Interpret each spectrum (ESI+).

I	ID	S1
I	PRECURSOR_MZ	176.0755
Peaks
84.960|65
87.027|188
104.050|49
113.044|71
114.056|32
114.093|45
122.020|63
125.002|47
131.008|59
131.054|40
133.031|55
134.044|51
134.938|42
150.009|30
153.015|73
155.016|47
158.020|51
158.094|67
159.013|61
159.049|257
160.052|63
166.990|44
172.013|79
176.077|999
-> Ion formula probably C7H14NO2S+. Observed at 65 s.

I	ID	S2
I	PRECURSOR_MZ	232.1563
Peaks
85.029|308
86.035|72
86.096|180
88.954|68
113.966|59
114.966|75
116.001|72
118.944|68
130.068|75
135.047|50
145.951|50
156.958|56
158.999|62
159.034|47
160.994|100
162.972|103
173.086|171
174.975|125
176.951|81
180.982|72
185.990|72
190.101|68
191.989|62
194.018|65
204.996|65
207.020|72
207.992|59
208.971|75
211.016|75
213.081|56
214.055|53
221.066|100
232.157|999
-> Ion formula C11H22NO4+; adduct and structure open. A better scan would help confirm this. Observed at 66 s.

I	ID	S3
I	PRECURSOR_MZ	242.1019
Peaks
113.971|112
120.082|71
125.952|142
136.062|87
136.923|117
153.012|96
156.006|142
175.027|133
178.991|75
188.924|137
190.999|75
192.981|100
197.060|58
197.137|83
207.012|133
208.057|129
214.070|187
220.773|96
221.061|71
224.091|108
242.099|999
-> Ion formula C9H17NNaO5+; adduct and structure open. Another ion of the same compound would help confirm this. Observed at 66 s.

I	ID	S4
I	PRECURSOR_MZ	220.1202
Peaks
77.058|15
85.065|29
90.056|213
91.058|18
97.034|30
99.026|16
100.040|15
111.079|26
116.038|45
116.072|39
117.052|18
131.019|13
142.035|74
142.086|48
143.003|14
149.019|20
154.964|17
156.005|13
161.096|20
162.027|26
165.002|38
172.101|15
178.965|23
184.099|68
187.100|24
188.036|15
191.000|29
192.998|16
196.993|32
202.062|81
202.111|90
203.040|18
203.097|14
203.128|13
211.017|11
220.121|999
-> Ion C9H18NO5+, likely [M+H]+ of C9H17NO5; structure open. Estimated probability 0.90. Observed at 67 s.
Annotated peaks: 85.065: C5H9O+ | 90.056: C3H8NO2+ | 100.040: C4H6NO2+ | 116.072: C5H10NO2+ | 142.086: C7H12NO2+ (loss of C2H6O3) | 184.099: C9H14NO3+ (loss of 2 H2O) | 202.111: C9H16NO4+ (loss of H2O) | 220.121: precursor
Chance of each structure for C9H17NO5 [M+H]+: pantothenic acid, CC(C)(CO)C(O)C(=O)NCCC(=O)O, p=0.41 | 2-[(2,4-dihydroxy-3,3-dimethylbutanoyl)amino]propanoic acid, CC(NC(=O)C(O)C(C)(C)CO)C(=O)O, p=0.06 | none of these, p=0.53

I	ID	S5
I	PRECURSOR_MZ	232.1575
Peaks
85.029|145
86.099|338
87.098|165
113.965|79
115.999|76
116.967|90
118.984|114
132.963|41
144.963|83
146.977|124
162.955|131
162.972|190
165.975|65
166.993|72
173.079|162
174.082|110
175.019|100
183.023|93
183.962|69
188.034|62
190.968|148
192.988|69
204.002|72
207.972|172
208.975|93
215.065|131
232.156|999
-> Ion formula C11H22NO4+; adduct and structure open. A better scan would help confirm this. Observed at 67 s.

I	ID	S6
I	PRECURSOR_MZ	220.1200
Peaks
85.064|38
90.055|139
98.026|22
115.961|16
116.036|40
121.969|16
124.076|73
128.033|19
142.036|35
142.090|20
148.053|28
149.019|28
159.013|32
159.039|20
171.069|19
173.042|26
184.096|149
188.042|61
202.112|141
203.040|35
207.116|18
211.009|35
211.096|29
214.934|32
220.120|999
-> Ion C9H18NO5+, likely [M+H]+ of C9H17NO5; structure open. Observed at 68 s.

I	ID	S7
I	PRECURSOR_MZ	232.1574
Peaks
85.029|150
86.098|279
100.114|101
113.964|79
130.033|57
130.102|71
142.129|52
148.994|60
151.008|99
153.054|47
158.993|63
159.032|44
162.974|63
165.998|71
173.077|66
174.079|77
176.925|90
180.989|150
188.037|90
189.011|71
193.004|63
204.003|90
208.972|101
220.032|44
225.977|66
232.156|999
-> Ion formula C11H22NO4+; adduct and structure open. A better scan would help confirm this. Observed at 68 s.

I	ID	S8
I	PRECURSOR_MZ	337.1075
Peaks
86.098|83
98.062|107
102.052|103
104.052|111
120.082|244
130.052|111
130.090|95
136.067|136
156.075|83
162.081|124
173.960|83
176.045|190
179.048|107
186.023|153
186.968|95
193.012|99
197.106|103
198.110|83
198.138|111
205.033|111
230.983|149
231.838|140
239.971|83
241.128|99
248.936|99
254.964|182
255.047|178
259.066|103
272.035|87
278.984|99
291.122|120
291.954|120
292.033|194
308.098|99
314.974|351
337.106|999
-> Small ions: 120.082 C8H10N+, 86.098 C5H12N+. Possible markers: 120.082 (phenylalanine immonium), 86.098 (leucine or isoleucine immonium). Observed at 68 s.

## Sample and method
Instrument: maXis
Preparation in this study: Tissue and biofluid extracts analysed by LC-MS/MS on a Bruker maXis qTOF; dilution series and pooled mixes included as quality controls.
Run type: pooled QC
Data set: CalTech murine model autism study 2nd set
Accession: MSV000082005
